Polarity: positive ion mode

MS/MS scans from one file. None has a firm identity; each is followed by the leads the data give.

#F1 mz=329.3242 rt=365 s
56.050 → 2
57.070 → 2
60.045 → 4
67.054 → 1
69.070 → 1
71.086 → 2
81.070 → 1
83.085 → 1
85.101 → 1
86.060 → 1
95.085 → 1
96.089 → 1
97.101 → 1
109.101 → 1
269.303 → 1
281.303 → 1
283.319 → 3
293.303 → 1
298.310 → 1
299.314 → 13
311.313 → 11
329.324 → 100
Ion formula C20H42NO2+; adduct and structure open. The selected precursor is its M+1 isotope peak.

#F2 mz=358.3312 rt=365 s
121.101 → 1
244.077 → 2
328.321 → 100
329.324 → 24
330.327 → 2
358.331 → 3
Best ion formula, uncertain: C21H44NO3+. (p = 0.79).
Annotated peaks: 328.321 C20H42NO2+ loss of CH2O; 358.331 C21H44NO3+ precursor

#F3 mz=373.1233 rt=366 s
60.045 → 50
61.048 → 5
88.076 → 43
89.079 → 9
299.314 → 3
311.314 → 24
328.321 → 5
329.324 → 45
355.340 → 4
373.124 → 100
Fragments with one fitting formula: 88.076 C4H10NO+, 60.045 C2H6NO+.

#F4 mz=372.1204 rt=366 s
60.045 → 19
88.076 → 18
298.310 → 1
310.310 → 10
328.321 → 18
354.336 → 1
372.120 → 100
Best ion formula, uncertain: C22H21NaO2P+. The selected precursor is its M+1 isotope peak.

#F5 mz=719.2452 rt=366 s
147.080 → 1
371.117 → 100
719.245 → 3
Best ion formula, uncertain: C44H42NaO4P2+.

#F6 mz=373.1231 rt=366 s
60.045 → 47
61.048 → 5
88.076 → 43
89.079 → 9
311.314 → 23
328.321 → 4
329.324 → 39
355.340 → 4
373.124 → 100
Fragments with one fitting formula: 88.076 C4H10NO+, 60.045 C2H6NO+.

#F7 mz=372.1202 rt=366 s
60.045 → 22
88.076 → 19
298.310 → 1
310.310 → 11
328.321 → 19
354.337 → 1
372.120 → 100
Best ion formula, uncertain: C22H21NaO2P+. The selected precursor is its M+1 isotope peak.

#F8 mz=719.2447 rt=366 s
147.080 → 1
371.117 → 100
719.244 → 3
Best ion formula, uncertain: C44H42NaO4P2+.

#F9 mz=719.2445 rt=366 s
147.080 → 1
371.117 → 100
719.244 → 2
Best ion formula, uncertain: C44H42NaO4P2+.

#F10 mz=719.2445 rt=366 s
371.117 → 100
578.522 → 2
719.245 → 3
Best ion formula, uncertain: C44H42NaO4P2+. Another ion of the same compound would help confirm this.

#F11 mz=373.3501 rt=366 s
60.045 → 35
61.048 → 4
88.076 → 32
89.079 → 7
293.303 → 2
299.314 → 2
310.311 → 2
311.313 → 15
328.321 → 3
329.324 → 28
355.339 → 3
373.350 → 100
Best ion formula, uncertain: C22H46NO3+. The selected precursor is its M+1 isotope peak. (p = 0.73)

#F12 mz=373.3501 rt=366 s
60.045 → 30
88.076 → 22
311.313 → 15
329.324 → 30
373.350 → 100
Best ion formula, uncertain: C22H46NO3+. The selected precursor is its M+1 isotope peak. (p = 0.74)

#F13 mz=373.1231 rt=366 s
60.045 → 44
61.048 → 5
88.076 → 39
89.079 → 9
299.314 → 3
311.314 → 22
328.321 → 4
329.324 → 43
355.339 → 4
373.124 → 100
Fragments with one fitting formula: 88.076 C4H10NO+, 60.045 C2H6NO+.

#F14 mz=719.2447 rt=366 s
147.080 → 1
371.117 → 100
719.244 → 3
Best ion formula, uncertain: C44H42NaO4P2+.

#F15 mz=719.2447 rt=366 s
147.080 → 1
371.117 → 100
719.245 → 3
Best ion formula, uncertain: C44H42NaO4P2+.
